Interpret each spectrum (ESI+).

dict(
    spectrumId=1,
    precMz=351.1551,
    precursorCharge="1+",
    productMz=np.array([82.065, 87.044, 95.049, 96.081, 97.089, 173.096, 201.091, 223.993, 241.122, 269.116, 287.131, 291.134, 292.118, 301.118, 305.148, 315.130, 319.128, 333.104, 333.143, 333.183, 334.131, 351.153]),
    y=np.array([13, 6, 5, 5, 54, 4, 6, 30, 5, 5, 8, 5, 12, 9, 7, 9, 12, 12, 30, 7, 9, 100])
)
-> Ion formula probably C17H23N2O6+. Retention time: 3.4 min.

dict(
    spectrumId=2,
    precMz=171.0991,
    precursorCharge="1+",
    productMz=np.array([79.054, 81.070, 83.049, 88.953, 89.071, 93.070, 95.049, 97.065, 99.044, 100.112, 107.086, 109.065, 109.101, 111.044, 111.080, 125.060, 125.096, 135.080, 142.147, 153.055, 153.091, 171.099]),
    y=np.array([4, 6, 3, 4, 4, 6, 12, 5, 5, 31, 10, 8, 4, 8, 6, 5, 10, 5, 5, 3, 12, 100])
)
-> Ion formula probably C7H16NaO3+. Another ion of the same compound would help confirm this. Retention time: 3.4 min.

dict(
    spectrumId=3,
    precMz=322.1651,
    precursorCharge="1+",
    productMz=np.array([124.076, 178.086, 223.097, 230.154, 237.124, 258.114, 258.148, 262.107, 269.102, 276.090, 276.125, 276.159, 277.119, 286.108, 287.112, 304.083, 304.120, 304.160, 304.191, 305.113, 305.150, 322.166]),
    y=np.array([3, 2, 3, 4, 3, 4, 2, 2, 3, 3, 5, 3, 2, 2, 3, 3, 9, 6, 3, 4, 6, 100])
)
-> Ion formula C17H24NO5+; adduct and structure open. A better scan would help confirm this. Retention time: 3.4 min.

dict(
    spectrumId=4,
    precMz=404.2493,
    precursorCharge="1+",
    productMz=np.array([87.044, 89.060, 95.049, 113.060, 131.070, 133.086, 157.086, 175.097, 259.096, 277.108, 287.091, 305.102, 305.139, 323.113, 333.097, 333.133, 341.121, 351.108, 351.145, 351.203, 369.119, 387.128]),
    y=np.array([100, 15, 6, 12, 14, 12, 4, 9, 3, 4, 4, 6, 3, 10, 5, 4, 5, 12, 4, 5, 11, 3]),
    label=["C4H7O2+", "C4H9O2+", "C6H7O+", "C6H9O2+", "C6H11O3+", "C6H13O3+", "", "C8H15O4+", "", "", "", "", "", "", "", "", "", "", "", "", "", ""]
)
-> Ion formula probably C16H38NO10+. Another ion of the same compound would help confirm this. (p = 0.69). Retention time: 3.4 min.

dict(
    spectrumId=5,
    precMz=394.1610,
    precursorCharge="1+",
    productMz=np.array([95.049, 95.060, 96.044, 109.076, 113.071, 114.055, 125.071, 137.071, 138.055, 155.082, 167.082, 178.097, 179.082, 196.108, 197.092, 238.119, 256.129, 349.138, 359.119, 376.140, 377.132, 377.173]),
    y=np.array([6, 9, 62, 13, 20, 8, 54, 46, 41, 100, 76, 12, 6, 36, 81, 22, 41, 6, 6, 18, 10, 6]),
    label=["C6H7O+", "C5H7N2+", "C5H6NO+", "C6H9N2+", "C5H9N2O+", "C5H8NO2+", "C6H9N2O+", "C7H9N2O+", "C7H8NO2+", "C7H11N2O2+", "C8H11N2O2+", "C9H12N3O+", "C9H11N2O2+", "C9H14N3O2+", "C9H13N2O3+", "C11H16N3O3+", "C11H18N3O4+", "", "", "", "", ""]
)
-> Ion formula probably C18H24N3O7+. (p = 0.60). Retention time: 3.4 min.

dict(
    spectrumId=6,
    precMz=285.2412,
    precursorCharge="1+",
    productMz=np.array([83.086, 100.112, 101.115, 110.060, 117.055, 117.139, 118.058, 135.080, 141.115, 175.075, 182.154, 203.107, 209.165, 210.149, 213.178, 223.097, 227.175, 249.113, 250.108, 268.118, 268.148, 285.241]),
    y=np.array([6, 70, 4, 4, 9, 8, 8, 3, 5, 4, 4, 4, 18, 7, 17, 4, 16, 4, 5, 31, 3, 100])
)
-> By mass alone: 117.055 C5H9O3+, 83.086 C6H11+. No formula scored well. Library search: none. Retention time: 3.4 min.

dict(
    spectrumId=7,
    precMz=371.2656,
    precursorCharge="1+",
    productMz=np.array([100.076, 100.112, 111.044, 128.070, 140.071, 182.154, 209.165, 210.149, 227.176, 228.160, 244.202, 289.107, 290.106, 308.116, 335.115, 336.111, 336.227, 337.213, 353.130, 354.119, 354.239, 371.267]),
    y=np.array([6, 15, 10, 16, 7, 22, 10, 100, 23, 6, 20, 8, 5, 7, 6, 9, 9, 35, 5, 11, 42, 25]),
    label=["C5H10NO+ from *CCCCC(N)=O", "C6H14N+", "C6H7O2+", "C6H10NO2+ from *C(=O)CCCCC(N)=O", "C7H10NO2+", "C11H20NO+", "C12H21N2O+", "C12H20NO2+", "C12H23N2O2+ from *CCCCCCNC(=O)CCCCC(N)=O", "C12H22NO3+", "C12H26N3O2+ from *NCCCCCCNC(=O)CCCCC(N)=O", "", "", "", "", "", "", "", "", "", "C18H32N3O4+ (loss of NH3)", "precursor"]
)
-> [M+H]+ of C18H34N4O4, probably N'-[6-[(6-amino-6-oxohexanoyl)amino]hexyl]hexanediamide, NC(=O)CCCCC(=O)NCCCCCCNC(=O)CCCCC(N)=O. (p = 0.74). Retention time: 3.5 min.
Candidates for C18H34N4O4 [M+H]+, with the chance of each: N'-[6-[(6-amino-6-oxohexanoyl)amino]hexyl]hexanediamide, NC(=O)CCCCC(=O)NCCCCCCNC(=O)CCCCC(N)=O (0.74); none of these (0.26)

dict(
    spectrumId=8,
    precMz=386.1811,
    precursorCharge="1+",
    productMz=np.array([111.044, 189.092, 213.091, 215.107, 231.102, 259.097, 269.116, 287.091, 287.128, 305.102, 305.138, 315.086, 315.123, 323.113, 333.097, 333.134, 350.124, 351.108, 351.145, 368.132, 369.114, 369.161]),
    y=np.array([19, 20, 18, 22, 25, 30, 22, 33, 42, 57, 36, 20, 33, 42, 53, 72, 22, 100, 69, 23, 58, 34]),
    label=["C6H7O2+", "C12H13O2+", "", "", "", "C15H15O4+", "", "C16H15O5+ (loss of C2H13NO3)", "C17H19O4+ (loss of CH9NO4)", "C16H17O6+ (loss of C2H11NO2)", "C17H21O5+ (loss of CH7NO3)", "", "C18H19O5+ (loss of H9NO3)", "C16H19O7+ (loss of C2H9NO)", "", "C18H21O6+ (loss of 2 H2O + NH3)", "", "", "C18H23O7+ (loss of H2O + NH3)", "", "", ""]
)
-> Likely formula C18H24O8 ([M+NH4]+, ion C18H28NO8+). (p = 0.98). Retention time: 3.5 min.

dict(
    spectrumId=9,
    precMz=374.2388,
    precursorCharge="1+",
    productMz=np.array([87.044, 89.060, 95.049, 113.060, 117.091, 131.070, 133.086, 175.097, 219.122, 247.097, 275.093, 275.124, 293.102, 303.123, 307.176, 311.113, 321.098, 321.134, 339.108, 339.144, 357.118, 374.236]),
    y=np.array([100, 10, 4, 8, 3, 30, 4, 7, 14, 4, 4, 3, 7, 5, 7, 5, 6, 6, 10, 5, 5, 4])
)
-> By mass alone: 131.070 C6H11O3+, 113.060 C6H9O2+, 89.060 C4H9O2+, 87.044 C4H7O2+. No formula scored well. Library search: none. Retention time: 3.5 min.

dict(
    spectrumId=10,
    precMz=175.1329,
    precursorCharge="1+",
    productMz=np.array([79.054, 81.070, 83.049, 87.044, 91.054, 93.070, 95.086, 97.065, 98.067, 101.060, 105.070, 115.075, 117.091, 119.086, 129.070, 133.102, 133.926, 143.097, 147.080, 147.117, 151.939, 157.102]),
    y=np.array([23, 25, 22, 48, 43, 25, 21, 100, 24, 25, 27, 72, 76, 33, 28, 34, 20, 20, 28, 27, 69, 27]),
    label=["C6H7+ (loss of C3H12O3)", "C6H9+ (loss of C3H10O3)", "C5H7O+ (loss of C4H12O2)", "C4H7O2+ (loss of C5H12O)", "C7H7+ (loss of C2H12O3)", "C7H9+ (loss of C2H10O3)", "C7H11+ (loss of C2H8O3)", "C6H9O+ (loss of C3H10O2)", "", "C5H9O2+ (loss of C4H10O)", "C8H9+ (loss of CH10O3)", "C6H11O2+ (loss of C3H8O)", "C6H13O2+ (loss of C3H6O)", "", "", "", "", "", "", "", "", ""]
)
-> Likely formula C9H18O3 ([M+H]+, ion C9H19O3+). (p = 0.88). Retention time: 3.6 min.

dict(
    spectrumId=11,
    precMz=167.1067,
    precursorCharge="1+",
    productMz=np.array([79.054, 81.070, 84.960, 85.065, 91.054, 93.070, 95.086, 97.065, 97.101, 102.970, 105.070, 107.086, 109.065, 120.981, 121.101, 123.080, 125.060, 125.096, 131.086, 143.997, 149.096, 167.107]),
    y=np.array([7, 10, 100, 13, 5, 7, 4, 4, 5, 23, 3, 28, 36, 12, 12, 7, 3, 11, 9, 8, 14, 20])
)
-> Likely formula C10H14O2 ([M+H]+, ion C10H15O2+). Retention time: 3.6 min.

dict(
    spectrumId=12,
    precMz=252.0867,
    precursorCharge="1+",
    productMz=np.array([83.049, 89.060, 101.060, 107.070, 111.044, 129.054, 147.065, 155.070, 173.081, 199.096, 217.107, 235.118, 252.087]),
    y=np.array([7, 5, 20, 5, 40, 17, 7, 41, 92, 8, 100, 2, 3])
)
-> By mass alone: 173.081 C8H13O4+, 155.070 C8H11O3+, 129.054 C6H9O3+, 111.044 C6H7O2+, 101.060 C5H9O2+, 89.060 C4H9O2+, 83.049 C5H7O+. No formula scored well. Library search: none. Retention time: 3.6 min.

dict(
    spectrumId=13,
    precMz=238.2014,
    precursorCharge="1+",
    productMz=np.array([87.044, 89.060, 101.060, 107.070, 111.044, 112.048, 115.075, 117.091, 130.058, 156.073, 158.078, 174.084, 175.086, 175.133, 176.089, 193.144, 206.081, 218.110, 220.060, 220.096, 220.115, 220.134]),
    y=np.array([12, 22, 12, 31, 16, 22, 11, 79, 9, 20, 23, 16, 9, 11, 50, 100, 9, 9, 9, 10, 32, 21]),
    label=["C4H7O2+", "C4H9O2+", "C5H9O2+", "C4H11O3+", "", "", "C6H11O2+", "C6H13O2+", "", "", "", "", "", "C9H19O3+ (loss of C2H9NO)", "", "C9H21O4+ (loss of C2H7N)", "", "", "", "", "", ""]
)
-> Likely formula C11H24O4 ([M+NH4]+, ion C11H28NO4+). A better scan would help confirm this. (p = 0.70). Retention time: 3.6 min.

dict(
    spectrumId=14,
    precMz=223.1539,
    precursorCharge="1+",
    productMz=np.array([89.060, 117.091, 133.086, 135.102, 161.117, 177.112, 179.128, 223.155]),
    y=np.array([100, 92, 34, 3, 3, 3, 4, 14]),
    label=["C4H9O2+", "C6H13O2+", "C6H13O3+ (loss of C4H10O2)", "", "", "", "", "precursor"]
)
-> [M+H]+ of C10H22O5; best candidate, uncertain: 3,6,9,12-Tetraoxatetradecan-1-ol, CCOCCOCCOCCOCCO. (p = 0.56). Retention time: 3.6 min.
Candidates for C10H22O5 [M+H]+, with the chance of each: 3,6,9,12-Tetraoxatetradecan-1-ol, CCOCCOCCOCCOCCO (0.56); none of these (0.44)

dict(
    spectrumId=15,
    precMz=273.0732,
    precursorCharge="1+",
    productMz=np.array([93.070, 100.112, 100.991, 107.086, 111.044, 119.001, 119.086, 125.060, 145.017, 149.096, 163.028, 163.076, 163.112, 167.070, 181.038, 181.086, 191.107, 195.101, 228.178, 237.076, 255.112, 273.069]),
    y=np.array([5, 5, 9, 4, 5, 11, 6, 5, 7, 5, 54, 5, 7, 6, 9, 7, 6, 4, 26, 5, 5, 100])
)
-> By mass alone: 149.096 C10H13O+, 125.060 C7H9O2+, 119.086 C9H11+, 111.044 C6H7O2+, 107.086 C8H11+, 93.070 C7H9+. No formula scored well. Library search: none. Retention time: 3.6 min.

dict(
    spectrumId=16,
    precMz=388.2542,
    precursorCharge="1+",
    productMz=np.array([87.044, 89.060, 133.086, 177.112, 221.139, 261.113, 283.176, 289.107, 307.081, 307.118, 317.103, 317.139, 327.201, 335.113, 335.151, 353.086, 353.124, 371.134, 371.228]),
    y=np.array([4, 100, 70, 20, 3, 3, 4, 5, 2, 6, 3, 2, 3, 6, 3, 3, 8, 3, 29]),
    label=["C4H7O2+", "C4H9O2+", "C6H13O3+", "C8H17O4+", "", "", "", "", "", "", "", "", "", "", "", "", "", "", "C16H35O9+ (loss of NH3)"]
)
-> [M+NH4]+ of C16H34O9; best candidate, uncertain: Octaethylene glycol, OCCOCCOCCOCCOCCOCCOCCOCCO. (p = 0.61). Retention time: 3.7 min.
Candidates for C16H34O9 [M+NH4]+, with the chance of each: Octaethylene glycol, OCCOCCOCCOCCOCCOCCOCCOCCO (0.61); none of these (0.39)

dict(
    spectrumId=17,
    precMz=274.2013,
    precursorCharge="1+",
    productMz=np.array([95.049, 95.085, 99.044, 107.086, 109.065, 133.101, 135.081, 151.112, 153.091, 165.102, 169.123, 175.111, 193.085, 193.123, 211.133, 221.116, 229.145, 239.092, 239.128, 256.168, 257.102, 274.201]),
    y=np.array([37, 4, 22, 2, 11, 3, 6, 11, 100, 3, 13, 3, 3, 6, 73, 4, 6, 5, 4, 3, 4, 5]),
    label=["C6H7O+", "", "C5H7O2+", "", "C7H9O+", "", "C9H11O+", "", "", "", "C10H17O2+", "", "", "C12H17O2+ (loss of C2H11NO2)", "C12H19O3+ (loss of C2H9NO)", "", "C12H21O4+ (loss of C2H7N)", "", "", "", "", "precursor"]
)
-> Ion formula C14H28NO4+; adduct and structure open. A better scan would help confirm this. (p = 0.95). Retention time: 3.7 min.

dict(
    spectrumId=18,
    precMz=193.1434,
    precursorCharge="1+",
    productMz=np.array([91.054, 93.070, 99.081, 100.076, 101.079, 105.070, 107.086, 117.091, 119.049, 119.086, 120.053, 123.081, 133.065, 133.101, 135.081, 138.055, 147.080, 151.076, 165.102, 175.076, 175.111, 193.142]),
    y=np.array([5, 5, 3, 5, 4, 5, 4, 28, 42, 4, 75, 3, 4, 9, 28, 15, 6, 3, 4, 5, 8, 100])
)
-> By mass alone: 117.091 C6H13O2+. No formula scored well. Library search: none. Retention time: 3.7 min.

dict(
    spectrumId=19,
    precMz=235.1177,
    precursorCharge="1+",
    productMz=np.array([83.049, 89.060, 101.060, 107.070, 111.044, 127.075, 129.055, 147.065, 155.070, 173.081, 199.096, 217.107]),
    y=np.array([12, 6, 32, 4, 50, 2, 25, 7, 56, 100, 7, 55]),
    label=["C5H7O+", "C4H9O2+", "C5H9O2+", "C4H11O3+", "C6H7O2+", "", "C6H9O3+", "C6H11O4+ (loss of C4H8O2)", "C8H11O3+ (loss of C2H8O3)", "C8H13O4+ (loss of C2H6O2)", "C10H15O4+ (loss of 2 H2O)", "C10H17O5+ (loss of H2O)"]
)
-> [M+H]+ of C10H18O6; best candidate, uncertain: 6-[2-(2-hydroxyethoxy)ethoxy]-6-oxohexanoic acid, O=C(O)CCCCC(=O)OCCOCCO. (p = 0.53). Retention time: 3.7 min.
Candidates for C10H18O6 [M+H]+, with the chance of each: 6-[2-(2-hydroxyethoxy)ethoxy]-6-oxohexanoic acid, O=C(O)CCCCC(=O)OCCOCCO (0.53); bis(2-hydroxyethyl) hexanedioate, O=C(CCCCC(=O)OCCO)OCCO (0.18); none of these (0.29)

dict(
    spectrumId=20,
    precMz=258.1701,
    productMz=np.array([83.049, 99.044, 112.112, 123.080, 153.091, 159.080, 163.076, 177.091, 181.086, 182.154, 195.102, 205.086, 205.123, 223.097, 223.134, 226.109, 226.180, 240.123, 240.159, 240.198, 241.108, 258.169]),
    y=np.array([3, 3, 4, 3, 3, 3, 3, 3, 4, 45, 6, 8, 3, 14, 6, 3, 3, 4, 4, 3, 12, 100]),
    label=["C5H7O+", "C5H7O2+", "C7H14N+", "C8H11O+", "C9H13O2+", "C11H11O+ (loss of C2H13NO3)", "C10H11O2+ (loss of C3H13NO2)", "C11H13O2+ (loss of C2H11NO2)", "C10H13O3+ (loss of C3H11NO)", "C11H20NO+ (loss of C2H4O3)", "C11H15O3+ (loss of C2H9NO)", "", "C13H17O2+ (loss of 2 H2O + NH3)", "", "C13H19O3+ (loss of H2O + NH3)", "", "", "", "C13H22NO3+ (loss of H2O)", "", "", "precursor"]
)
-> Ion formula probably C13H24NO4+. Another ion of the same compound would help confirm this. (p = 0.87). Retention time: 3.8 min.

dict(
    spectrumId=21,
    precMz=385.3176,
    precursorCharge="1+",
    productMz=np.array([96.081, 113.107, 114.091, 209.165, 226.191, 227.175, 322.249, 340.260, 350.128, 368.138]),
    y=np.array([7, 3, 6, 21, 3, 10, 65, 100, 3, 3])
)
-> Precursor loses C2H7N to 340.260. By mass alone: 114.091 C6H12NO+, 96.081 C6H10N+. Candidate ion formulas, none certain: C20H41N4O3+ 0.46. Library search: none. Retention time: 3.8 min.

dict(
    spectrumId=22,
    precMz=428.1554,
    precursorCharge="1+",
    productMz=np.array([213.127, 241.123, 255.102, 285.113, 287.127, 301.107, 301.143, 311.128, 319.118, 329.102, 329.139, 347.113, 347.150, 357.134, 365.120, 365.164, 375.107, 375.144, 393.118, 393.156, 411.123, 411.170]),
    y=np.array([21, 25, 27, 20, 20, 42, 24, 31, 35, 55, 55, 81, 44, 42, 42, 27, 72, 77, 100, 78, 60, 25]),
    label=["C15H17O+", "C16H17O2+", "C16H15O3+", "C17H17O4+", "C17H19O4+", "C17H17O5+", "C18H21O4+", "", "C17H19O6+", "C18H17O6+ (loss of CH9NO4)", "", "C18H19O7+ (loss of CH7NO3)", "", "", "", "", "C19H19O8+ (loss of 2 H2O + NH3)", "", "C19H21O9+ (loss of H2O + NH3)", "", "", ""]
)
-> Likely formula C19H22O10 ([M+NH4]+, ion C19H26NO10+). (p = 0.90). Retention time: 3.8 min.

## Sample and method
Source given for the study: environmental samples
Mass spectrometer: Q Exactive
Study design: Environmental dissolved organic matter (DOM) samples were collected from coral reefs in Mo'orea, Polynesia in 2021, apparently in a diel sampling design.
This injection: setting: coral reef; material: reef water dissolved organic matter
Data set: Moorea2021 Diel PearlJam Recharge
Keywords: Coral reefs, DOM
